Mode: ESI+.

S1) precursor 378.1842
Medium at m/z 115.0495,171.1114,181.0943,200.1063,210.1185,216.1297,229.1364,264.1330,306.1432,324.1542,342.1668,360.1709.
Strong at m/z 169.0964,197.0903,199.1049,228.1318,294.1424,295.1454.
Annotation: Candidate ion formulas, none certain: C19H28N3O3S+ (score 0.30, explains 94%). Precursor loses 3 H2O to 324.1542, C6H10O5 to 216.1297. It comes off at 85 s.

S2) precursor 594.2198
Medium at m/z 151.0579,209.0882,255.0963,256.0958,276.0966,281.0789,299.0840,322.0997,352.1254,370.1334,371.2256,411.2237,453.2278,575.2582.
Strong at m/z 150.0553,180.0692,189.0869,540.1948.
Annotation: Candidate ion formulas, none certain: C28H37ClN3O9+ (score 0.09, explains 96%). It comes off at 246 s.

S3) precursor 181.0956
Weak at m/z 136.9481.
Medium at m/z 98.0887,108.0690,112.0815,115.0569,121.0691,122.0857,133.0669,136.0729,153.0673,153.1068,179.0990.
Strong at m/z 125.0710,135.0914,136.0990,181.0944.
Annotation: Candidate ion formulas, none certain: C9H13N2O2+ (score 0.63, explains 54%). If right, neutral C9H12N2O2, [M+H]+. Under C9H13N2O2+: peaks explained: 153.0673 C7H9N2O2+, 135.0914 C8H11N2+, 125.0710 C6H9N2O+. Precursor loses CH3NO to 136.0729, CH2O2 to 135.0914. It comes off at 542 s.

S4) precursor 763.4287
Weak at m/z 197.1300,226.1197,280.1708,324.1948,393.2456,437.2076,553.3351.
Medium at m/z 120.0817 [C8H10N+],147.0777 [C5H11N2O3+],227.1027,245.1295,421.2477,435.1508,440.2493,492.3221,520.3102.
Strong at m/z 169.1342 [C9H17N2O+],244.1289.
Annotation: Tentative composition C36H59N8O10+. Confidence 0.77. It comes off at 565 s.

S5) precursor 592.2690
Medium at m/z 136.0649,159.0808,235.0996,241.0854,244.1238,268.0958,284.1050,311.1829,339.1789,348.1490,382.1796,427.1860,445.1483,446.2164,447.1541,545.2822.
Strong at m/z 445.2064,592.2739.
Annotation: Unassigned. It comes off at 579 s.

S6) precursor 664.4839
Weak at m/z 111.1150,155.0106,223.1312,250.0975,252.1224,254.2645,313.2715 [C19H37O3+],438.1933.
Medium at m/z 109.0995 [C8H13+],211.2056 [C14H27O+],239.2326,285.2392 [C17H33O3+],437.1937,521.4565 [C33H61O4+],525.4741,622.0375.
Strong at m/z 523.4736 [C33H63O4+],524.4776.
Annotation: Tentative composition C35H71NO8P+. A better scan would help confirm this. Confidence 0.71. It comes off at 638 s.

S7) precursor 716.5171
Medium at m/z 109.1061,111.1185 [C8H15+],164.0100 [C4H7NO4P+],175.1347 [C9H19O3+],239.2324,280.2655 [C18H34NO+],283.2700,311.2653,314.2772,498.0172,572.4728,573.4633 [C33H66O5P+],576.5046,579.5354 [C37H71O4+],713.3198.
Strong at m/z 575.5084 [C37H67O4+],577.5189 [C37H69O4+],578.5195.
Annotation: Ion C39H75NO8P+, likely [M+H]+ of C39H74NO8P; structure open. Likely class: Glycerophospholipids. Confidence 0.75. It comes off at 751 s.

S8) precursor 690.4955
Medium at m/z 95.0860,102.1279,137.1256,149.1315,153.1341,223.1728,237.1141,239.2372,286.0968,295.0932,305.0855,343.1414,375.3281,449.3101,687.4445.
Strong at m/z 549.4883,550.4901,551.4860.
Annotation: Candidate ion formulas, none certain: C40H68NO8+ (score 0.17, explains 84%). Small ions: 102.1279 C6H16N+, 95.0860 C7H11+. It comes off at 777 s.

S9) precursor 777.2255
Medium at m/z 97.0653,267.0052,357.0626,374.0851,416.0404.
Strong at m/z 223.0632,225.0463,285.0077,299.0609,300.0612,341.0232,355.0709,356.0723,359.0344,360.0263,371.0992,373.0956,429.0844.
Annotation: Reads as siloxane background ion. A better scan would help confirm this. Confidence 0.76. It comes off at 792 s.

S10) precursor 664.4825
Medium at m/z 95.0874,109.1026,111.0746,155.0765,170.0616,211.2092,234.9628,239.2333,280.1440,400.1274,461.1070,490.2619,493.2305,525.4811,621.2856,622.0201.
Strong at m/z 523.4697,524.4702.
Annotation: Small ions: 109.1026 C8H13+, 95.0874 C7H11+. It comes off at 862 s.

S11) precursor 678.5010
Medium at m/z 109.1006 [C8H13+],111.1171 [C8H15+],139.1492 [C10H19+],150.0860,179.1792 [C13H23+],184.1126 [C13H14N+],253.1322,279.1119 [C15H20O3P+],293.9425,416.8674,458.1989,539.4893,545.2614,550.2414,573.2393,614.1182.
Strong at m/z 537.4872 [C34H65O4+],538.4834 [C33H64NO4+].
Annotation: Tentative composition C36H73NO8P+. Confidence 0.58. It comes off at 864 s.

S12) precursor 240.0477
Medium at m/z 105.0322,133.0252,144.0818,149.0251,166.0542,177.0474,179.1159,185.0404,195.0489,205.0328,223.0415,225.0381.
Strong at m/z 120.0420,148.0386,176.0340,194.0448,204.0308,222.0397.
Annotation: Candidate ion formulas, none certain: C10H10NO6+ (score 0.80, explains 67%). If right, neutral C10H9NO6, [M+H]+. Under C10H10NO6+: assigned ions: 222.0397 C10H8NO5+, 204.0308 C10H6NO4+, 194.0448 C9H8NO4+, 176.0340 C9H6NO3+, 149.0251 C8H5O3+, 148.0386 C8H6NO2+, 105.0322 C7H5O+. It comes off at 1103 s.

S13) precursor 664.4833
Medium at m/z 135.0772,158.9772,159.0729,197.0701,201.0494,222.0355,224.0847,225.0816,254.2531,261.1421,333.1831,370.2395,521.4391,525.4814,622.0268,623.0273.
Strong at m/z 523.4691 [C33H63O4+],524.4777.
Annotation: Tentative composition C35H71NO8P+. A better scan would help confirm this. Confidence 0.69. It comes off at 1132 s.

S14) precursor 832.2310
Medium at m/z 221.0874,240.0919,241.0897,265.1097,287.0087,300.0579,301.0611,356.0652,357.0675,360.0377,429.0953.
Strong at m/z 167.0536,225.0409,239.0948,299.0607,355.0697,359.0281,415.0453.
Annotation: Reads as siloxane background ion. A better scan would help confirm this. Confidence 0.75. It comes off at 1184 s.

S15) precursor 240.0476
Medium at m/z 103.0534 [C8H7+],117.0695,119.0299,124.0389,149.0373,166.0793,167.0488,177.0319,187.1200,194.0401 [C7H7F3NO2+],210.1059,225.0391.
Strong at m/z 120.0455,148.0376,166.0481 [C6H7F3NO+],176.0320 [C7H5F3NO+],204.0284 [C8H5F3NO2+],222.0388 [C8H7F3NO3+].
Annotation: Tentative composition C8H9F3NO4+. Confidence 0.61. It comes off at 1187 s.

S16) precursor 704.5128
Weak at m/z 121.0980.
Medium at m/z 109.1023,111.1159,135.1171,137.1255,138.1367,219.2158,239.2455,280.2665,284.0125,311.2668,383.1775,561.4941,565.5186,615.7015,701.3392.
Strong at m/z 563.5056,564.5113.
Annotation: Small ions: 111.1159 C8H15+, 109.1023 C8H13+. It comes off at 1231 s.

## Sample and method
Species named by the depositors: Colostethus panamansis
Mass spectrometer: maXis
Setting: ventral skin
Medium: R2A broth
Extract: ethyl acetate
Project: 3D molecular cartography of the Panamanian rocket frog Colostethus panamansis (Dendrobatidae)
